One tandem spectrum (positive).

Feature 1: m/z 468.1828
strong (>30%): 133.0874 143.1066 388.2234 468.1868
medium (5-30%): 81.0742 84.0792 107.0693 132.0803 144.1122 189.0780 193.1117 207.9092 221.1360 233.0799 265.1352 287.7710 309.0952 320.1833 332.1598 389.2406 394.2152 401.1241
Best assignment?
Losses from the precursor: SO3 to 388.2234. By mass alone: 143.1066 C8H15O2+, 132.0803 C9H10N+, 107.0693 C4H11O3+. It comes off at 4.3 min.

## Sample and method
Source: Homo sapiens
MS platform: maXis impact HD
Study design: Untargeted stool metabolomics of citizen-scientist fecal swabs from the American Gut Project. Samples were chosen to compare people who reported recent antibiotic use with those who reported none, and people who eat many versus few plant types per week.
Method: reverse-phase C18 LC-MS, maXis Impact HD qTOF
Material: stool (fecal swab)
Extract: 90% ethanol-water
Title: American Gut Phase 1 - Metabolomics
